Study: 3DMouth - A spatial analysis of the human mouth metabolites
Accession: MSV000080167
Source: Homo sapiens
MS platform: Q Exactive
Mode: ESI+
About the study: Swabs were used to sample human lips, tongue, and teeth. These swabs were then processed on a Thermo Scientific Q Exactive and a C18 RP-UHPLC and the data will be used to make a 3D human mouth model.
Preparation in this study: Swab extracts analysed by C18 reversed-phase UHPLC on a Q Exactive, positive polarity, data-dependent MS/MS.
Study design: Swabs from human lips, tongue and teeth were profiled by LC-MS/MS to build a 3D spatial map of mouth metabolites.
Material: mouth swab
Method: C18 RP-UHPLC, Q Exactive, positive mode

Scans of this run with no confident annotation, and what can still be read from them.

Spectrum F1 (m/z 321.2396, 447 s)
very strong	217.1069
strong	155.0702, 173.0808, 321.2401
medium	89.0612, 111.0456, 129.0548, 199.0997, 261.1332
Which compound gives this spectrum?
Ion formula probably C18H34NaO3+. This scan alone may not settle the call. Some main peaks are unassigned, so the spectrum may be mixed.

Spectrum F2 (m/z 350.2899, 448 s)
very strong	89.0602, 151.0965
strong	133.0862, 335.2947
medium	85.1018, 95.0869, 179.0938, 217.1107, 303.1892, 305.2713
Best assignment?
Ion C18H40NO5+, likely [M+NH4]+ of C18H36O5; structure open. This scan alone may not settle the call.
Structure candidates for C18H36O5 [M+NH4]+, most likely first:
- CCCCCCCCCCCOCCOCCOCCOC=O (in silico) 14%
- none of these 86%
Assigned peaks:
- 305.2713 C17H37O4+
- 179.0938 C7H15O5+
- 151.0965 C6H15O4+
- 95.0869 C7H11+
- 85.1018 C6H13+

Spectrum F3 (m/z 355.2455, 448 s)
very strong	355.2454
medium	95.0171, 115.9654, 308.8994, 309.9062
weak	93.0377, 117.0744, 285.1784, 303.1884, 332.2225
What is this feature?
Ion formula probably C18H36NaO5+. This ion alone may not settle the call.
